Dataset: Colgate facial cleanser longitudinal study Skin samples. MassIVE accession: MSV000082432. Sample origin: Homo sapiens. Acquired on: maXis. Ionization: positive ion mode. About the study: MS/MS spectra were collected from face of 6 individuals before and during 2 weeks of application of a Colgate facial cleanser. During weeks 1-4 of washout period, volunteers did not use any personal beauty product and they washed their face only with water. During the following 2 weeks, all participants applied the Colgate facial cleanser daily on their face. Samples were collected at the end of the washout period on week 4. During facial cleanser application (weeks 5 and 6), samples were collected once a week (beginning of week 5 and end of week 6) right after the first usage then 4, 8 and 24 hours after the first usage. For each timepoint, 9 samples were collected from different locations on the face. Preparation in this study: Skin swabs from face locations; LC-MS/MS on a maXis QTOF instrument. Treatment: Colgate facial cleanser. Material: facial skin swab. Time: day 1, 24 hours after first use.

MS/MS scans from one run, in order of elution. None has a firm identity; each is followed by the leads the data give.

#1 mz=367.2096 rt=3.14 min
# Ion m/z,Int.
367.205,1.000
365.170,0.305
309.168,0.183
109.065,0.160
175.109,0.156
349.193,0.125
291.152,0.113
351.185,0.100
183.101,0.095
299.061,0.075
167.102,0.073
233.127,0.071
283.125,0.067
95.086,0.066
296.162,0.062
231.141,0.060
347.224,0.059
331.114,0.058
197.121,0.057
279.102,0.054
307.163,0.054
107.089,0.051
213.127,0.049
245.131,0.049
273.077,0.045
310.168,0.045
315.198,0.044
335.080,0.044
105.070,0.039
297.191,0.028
Ion formula probably C18H32NaO6+. This scan alone may not settle the call.

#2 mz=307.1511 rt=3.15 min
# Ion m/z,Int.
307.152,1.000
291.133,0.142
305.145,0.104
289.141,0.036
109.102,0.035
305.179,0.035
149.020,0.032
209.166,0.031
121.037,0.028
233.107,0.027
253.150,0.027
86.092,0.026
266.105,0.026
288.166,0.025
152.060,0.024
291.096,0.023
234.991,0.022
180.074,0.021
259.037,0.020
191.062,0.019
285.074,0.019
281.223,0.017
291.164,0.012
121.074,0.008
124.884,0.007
Ion formula probably C15H24NaO5+. This scan alone may not settle the call.

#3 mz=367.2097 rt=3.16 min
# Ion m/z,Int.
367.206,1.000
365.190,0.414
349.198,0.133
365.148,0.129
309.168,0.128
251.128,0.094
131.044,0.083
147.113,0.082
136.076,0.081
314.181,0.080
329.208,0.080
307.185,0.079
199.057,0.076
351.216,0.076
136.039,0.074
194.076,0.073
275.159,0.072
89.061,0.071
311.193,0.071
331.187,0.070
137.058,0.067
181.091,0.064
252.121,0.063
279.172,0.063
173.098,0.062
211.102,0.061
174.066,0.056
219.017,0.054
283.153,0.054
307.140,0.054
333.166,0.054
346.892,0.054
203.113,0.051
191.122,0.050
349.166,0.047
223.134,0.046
Ion formula probably C18H32NaO6+. This scan alone may not settle the call.

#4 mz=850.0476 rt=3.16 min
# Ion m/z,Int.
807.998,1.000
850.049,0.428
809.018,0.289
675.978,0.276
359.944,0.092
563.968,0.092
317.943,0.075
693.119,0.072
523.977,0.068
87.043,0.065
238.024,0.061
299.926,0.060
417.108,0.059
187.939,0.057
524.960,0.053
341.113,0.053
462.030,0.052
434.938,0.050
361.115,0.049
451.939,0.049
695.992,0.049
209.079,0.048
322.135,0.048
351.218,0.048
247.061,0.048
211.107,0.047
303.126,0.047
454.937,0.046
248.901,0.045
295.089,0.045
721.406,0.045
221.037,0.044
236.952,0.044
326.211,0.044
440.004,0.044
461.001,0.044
Neutral losses: C3H6 to 807.998. Small ions: 87.043 C4H7O2+. No confident formula. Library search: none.

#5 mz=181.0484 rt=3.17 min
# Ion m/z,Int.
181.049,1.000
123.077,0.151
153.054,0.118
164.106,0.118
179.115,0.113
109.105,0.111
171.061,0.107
Composition C9H9O4+; not identified further. This scan alone may not settle the call.

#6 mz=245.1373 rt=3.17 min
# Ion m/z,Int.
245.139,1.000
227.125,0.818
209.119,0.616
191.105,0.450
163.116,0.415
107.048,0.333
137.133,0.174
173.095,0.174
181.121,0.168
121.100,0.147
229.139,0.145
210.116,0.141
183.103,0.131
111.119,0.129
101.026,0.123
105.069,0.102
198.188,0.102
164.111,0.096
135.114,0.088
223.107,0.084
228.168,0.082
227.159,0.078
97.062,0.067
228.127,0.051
Ion C12H21O5+, likely [M+H]+ of C12H20O5; structure open.

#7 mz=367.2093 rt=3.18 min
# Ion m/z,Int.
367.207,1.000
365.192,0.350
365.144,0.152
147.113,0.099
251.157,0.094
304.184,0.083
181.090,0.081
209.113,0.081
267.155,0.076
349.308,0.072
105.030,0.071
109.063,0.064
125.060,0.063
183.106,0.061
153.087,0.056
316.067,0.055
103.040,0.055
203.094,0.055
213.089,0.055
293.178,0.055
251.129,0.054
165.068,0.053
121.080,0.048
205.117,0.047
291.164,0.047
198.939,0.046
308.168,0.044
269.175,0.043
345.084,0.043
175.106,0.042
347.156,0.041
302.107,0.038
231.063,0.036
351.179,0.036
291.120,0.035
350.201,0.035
Ion formula probably C18H32NaO6+. This scan alone may not settle the call.

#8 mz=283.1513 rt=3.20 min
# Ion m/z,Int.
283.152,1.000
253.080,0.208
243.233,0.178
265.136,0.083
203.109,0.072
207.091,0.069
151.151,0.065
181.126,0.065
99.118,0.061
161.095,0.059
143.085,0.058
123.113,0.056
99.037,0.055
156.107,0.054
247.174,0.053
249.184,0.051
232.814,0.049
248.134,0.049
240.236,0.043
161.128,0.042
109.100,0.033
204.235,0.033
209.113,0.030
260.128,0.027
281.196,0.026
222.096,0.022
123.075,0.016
Ion formula probably C15H23O5+. This scan alone may not settle the call.

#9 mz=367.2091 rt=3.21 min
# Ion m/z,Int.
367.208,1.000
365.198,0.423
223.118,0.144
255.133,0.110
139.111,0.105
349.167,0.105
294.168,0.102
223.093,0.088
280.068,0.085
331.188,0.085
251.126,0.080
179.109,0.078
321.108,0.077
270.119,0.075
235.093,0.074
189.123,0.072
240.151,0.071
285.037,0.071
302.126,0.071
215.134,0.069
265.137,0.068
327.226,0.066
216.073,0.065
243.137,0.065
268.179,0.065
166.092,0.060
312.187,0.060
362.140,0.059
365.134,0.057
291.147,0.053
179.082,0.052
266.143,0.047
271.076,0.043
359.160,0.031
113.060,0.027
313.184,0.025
Ion formula probably C18H32NaO6+. This scan alone may not settle the call.

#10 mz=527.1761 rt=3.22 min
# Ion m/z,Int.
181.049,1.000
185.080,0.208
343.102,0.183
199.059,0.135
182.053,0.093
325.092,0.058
[M+H]+ of C24H30O13; a weak lead is COc1cc(C(=O)OCC2OC(Oc3cc(OC)c(OC)c(OC)c3)C(O)C(O)C2O)cc(OC)c1O or something close to it. Class: Tannins.
Peak formulas, by exact mass: 181.049 = C9H9O4+ | 185.080 = C9H13O4+ | 199.059 = C9H11O5+ | 325.092 = C15H17O8+ | 343.102 = C15H19O9+
Structure candidates for C24H30O13 [M+H]+, most likely first: COc1cc(C(=O)OCC2OC(Oc3cc(OC)c(OC)c(OC)c3)C(O)C(O)C2O)cc(OC)c1O 0.12 | COc1cc(OC)c(OC2OC(COC(=O)c3cc(OC)c(O)c(OC)c3)C(O)C(O)C2O)c(OC)c1 (in silico) 0.04 | other 0.84

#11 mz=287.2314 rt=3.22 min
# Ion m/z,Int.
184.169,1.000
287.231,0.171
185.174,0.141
Likely carboxymethyl-dimethyl-[3-(octanoylamino)propyl]azanium, CCCCCCCC(=O)NCCC[N+](C)(C)CC(=O)[O-] (C15H30N2O3, [M+H]+). This scan alone may not settle the call.
Peak formulas, by exact mass: 184.169 = C11H22NO+ from *CCCNC(=O)CCCCCCC | 287.231 = C15H31N2O3+ precursor
Structure candidates for C15H30N2O3 [M+H]+, most likely first: carboxymethyl-dimethyl-[3-(octanoylamino)propyl]azanium, CCCCCCCC(=O)NCCC[N+](C)(C)CC(=O)[O-] 0.71 | other 0.29

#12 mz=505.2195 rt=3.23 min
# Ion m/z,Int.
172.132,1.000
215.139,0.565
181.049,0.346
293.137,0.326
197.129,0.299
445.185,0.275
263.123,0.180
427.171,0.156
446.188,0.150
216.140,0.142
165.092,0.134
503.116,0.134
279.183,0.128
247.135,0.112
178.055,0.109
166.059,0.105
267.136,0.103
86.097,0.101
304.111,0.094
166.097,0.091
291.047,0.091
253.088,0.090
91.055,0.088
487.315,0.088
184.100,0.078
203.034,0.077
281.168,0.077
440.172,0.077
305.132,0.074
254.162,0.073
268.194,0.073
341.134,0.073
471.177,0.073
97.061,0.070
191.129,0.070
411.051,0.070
Neutral losses: C6H6 to 427.171. Small ions: 165.092 C10H13O2+, 91.055 C7H7+, 86.097 C5H12N+. No confident formula. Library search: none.

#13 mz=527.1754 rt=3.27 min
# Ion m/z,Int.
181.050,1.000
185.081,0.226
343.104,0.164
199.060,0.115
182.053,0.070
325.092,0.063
[M+H]+ of C24H30O13; a weak lead is COc1cc(C(=O)OCC2OC(Oc3cc(OC)c(OC)c(OC)c3)C(O)C(O)C2O)cc(OC)c1O or something close to it.
Peak formulas, by exact mass: 181.050 = C9H9O4+ | 185.081 = C9H13O4+ | 199.060 = C9H11O5+ | 325.092 = C15H17O8+ | 343.104 = C15H19O9+
Structure candidates for C24H30O13 [M+H]+, most likely first: COc1cc(C(=O)OCC2OC(Oc3cc(OC)c(OC)c(OC)c3)C(O)C(O)C2O)cc(OC)c1O 0.12 | COc1cc(OC)c(OC2OC(COC(=O)c3cc(OC)c(O)c(OC)c3)C(O)C(O)C2O)c(OC)c1 (in silico) 0.04 | other 0.84

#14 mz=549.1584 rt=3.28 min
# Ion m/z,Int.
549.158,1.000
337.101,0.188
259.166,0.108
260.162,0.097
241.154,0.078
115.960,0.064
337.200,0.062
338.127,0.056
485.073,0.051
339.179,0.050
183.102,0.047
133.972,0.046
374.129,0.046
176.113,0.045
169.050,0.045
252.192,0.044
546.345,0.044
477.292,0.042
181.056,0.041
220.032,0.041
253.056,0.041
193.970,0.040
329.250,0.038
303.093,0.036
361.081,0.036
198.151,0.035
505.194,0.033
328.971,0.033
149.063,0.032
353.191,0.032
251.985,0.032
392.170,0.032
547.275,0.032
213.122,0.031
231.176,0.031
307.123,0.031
Ion formula probably C24H30NaO13+. This scan alone may not settle the call.

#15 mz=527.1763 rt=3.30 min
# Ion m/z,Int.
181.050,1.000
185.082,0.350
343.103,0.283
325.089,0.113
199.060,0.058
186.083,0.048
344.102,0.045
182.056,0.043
[M+H]+ of C24H30O13; a weak lead is COc1cc(C(=O)OCC2OC(Oc3cc(OC)c(OC)c(OC)c3)C(O)C(O)C2O)cc(OC)c1O or something close to it.
Peak formulas, by exact mass: 181.050 = C9H9O4+ | 185.082 = C9H13O4+ | 199.060 = C9H11O5+ | 325.089 = C15H17O8+ | 343.103 = C15H19O9+
Structure candidates for C24H30O13 [M+H]+, most likely first: COc1cc(C(=O)OCC2OC(Oc3cc(OC)c(OC)c(OC)c3)C(O)C(O)C2O)cc(OC)c1O 0.12 | COc1cc(OC)c(OC2OC(COC(=O)c3cc(OC)c(O)c(OC)c3)C(O)C(O)C2O)c(OC)c1 (in silico) 0.04 | other 0.84

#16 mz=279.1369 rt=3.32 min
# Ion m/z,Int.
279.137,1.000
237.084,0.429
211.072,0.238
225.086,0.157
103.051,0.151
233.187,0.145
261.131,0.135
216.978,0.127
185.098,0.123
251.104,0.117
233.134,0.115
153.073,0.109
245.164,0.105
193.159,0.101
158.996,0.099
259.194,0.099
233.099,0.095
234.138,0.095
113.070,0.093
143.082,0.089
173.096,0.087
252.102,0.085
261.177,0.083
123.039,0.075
Ion formula probably C19H19O2+. This scan alone may not settle the call. Much of the strong signal is not assigned to this ion.
